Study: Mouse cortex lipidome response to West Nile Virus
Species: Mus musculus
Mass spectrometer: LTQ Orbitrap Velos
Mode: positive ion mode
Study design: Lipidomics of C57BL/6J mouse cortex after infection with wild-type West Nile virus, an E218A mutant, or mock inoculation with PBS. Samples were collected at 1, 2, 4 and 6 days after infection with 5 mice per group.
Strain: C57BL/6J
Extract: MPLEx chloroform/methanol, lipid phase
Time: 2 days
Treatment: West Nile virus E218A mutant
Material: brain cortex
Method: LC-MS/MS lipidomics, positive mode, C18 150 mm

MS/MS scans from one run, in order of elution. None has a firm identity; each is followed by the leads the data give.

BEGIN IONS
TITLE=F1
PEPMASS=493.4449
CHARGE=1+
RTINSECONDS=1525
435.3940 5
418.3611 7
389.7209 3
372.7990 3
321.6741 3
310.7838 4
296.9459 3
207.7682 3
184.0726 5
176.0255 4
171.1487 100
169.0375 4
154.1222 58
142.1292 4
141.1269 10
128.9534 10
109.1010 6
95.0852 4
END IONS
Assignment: Fragments with one fitting formula: 154.1222 C9H16NO+, 109.1010 C8H13+. Tentative formulas, best first: C29H57N4O2+ (56% of fragment height).

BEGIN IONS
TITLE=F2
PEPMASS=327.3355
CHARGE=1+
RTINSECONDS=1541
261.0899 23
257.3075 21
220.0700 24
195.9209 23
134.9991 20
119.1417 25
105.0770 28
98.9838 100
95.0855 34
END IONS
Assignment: Composition C20H43N2O+; not identified further. A better scan would help confirm this.

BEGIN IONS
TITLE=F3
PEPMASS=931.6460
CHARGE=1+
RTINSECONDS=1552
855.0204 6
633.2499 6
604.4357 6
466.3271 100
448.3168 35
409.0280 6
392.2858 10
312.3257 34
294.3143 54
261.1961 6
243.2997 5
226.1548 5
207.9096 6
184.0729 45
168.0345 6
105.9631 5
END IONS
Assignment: Ion formula probably C46H97N2O12P2+. (p = 0.55).
Peak assignments: m/z 466.3271 C23H49NO6P+; m/z 448.3168 C23H47NO5P+; m/z 312.3257 C20H42NO+; m/z 294.3143 C20H40N+; m/z 184.0729 C5H15NO4P+

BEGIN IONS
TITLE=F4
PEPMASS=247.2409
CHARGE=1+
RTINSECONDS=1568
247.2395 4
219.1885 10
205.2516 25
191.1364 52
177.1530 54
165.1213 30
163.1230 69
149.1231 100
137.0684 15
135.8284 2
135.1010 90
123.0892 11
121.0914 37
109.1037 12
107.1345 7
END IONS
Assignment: Composition C18H31+; not identified further. A better scan would help confirm this. Some main peaks are unassigned, so the spectrum may be mixed.

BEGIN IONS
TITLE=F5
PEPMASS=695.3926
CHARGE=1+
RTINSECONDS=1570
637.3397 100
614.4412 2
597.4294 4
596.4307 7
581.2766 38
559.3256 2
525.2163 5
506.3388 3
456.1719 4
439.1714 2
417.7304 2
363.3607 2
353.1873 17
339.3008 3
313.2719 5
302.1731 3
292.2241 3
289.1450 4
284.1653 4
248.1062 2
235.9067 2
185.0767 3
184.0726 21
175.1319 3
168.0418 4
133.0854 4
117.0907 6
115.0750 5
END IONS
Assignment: Fragments with one fitting formula: 117.0907 C6H13O2+, 115.0750 C6H11O2+.

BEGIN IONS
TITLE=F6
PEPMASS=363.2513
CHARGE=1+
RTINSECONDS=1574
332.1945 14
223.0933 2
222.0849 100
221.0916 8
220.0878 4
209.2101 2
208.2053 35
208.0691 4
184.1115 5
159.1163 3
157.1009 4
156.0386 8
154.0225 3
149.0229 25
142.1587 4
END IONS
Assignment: Composition C22H35O4+; not identified further. A better scan would help confirm this.

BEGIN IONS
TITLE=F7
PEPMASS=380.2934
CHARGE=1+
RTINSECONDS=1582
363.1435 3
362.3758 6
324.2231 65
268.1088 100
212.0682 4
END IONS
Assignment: Composition C26H38NO+; not identified further. A better scan would help confirm this. Some main peaks are unassigned, so the spectrum may be mixed.

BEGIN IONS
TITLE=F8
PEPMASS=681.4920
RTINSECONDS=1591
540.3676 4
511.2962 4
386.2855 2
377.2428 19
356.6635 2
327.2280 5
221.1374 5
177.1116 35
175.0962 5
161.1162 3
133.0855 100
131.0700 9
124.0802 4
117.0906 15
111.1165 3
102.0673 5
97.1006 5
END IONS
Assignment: Fragments with one fitting formula: 131.0700 C6H11O3+, 117.0906 C6H13O2+.

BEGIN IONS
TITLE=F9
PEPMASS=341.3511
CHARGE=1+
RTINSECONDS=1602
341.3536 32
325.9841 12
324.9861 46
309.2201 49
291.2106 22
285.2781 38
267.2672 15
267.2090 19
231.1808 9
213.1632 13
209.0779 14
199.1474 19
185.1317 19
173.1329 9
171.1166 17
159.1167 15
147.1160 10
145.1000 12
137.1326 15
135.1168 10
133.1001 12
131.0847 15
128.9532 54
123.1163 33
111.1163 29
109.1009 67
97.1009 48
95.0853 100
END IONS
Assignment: Ion formula probably C21H45N2O+.

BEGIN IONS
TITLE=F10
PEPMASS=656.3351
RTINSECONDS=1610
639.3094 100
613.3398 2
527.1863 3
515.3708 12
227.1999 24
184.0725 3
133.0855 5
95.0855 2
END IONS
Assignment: Mass differences fit NH3 to 639.3094. Tentative formulas, best first: C38H49F3NO3S+ (86% of fragment height).

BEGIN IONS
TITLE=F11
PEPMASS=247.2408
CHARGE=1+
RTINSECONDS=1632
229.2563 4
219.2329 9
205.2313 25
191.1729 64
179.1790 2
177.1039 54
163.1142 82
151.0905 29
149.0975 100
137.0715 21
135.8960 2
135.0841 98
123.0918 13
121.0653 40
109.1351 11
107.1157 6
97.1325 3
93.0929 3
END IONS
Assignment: Composition C18H31+; not identified further. A better scan would help confirm this. Some main peaks are unassigned, so the spectrum may be mixed.

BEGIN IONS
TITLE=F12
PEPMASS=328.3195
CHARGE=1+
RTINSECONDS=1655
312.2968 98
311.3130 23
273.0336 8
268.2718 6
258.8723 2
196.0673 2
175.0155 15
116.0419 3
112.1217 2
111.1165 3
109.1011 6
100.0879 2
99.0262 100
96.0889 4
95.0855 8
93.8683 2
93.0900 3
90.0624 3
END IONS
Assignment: Ion formula probably C20H42NO2+. Some main peaks are unassigned, so the spectrum may be mixed.

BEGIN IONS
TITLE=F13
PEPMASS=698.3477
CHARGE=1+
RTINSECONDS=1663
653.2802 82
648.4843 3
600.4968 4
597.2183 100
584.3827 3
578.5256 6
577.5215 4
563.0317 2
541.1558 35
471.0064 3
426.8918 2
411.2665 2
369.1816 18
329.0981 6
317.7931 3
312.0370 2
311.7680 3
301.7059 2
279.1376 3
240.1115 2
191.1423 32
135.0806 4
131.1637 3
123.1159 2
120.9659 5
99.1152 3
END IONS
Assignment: Tentative formulas, best first: C36H53NNaO11+ (65% of fragment height).

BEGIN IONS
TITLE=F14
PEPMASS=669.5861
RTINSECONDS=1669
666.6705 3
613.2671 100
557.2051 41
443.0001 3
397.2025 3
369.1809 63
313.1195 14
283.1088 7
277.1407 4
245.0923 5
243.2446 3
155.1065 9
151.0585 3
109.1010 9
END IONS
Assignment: Fragments with one fitting formula: 155.1065 C9H15O2+, 109.1010 C8H13+.

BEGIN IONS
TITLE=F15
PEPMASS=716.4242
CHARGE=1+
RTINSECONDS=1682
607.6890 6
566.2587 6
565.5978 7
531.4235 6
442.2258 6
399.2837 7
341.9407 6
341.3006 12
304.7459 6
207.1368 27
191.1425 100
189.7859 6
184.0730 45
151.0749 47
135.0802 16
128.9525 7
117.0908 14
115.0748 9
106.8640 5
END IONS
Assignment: Fragments with one fitting formula: 135.0802 C9H11O+, 117.0908 C6H13O2+.

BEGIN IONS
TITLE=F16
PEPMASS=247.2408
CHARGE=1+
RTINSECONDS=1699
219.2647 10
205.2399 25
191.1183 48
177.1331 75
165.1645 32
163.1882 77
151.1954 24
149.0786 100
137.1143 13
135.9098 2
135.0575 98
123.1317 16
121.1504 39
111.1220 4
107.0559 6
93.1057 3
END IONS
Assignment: Composition C18H31+; not identified further. A better scan would help confirm this. Some main peaks are unassigned, so the spectrum may be mixed.

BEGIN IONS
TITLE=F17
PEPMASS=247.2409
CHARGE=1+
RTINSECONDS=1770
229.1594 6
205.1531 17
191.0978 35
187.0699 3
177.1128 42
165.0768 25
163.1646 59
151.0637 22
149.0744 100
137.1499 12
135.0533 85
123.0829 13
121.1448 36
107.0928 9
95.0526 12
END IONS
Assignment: Composition C18H31+; not identified further. A better scan would help confirm this. Some main peaks are unassigned, so the spectrum may be mixed.

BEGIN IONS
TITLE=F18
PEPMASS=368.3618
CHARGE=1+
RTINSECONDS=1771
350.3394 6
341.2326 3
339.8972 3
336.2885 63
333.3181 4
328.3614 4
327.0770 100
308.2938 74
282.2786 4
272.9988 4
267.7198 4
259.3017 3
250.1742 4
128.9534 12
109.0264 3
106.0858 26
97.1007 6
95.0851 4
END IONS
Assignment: Fragments with one fitting formula: 106.0858 C4H12NO2+, 97.1007 C7H13+.

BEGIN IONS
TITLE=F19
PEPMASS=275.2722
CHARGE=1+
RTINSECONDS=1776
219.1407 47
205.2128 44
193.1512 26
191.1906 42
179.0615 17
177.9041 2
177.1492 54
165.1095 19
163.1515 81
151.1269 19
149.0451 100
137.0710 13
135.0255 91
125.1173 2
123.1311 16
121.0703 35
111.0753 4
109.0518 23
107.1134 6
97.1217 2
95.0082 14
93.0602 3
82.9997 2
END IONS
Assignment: Composition C20H35+; not identified further. A better scan would help confirm this. Some main peaks are unassigned, so the spectrum may be mixed.
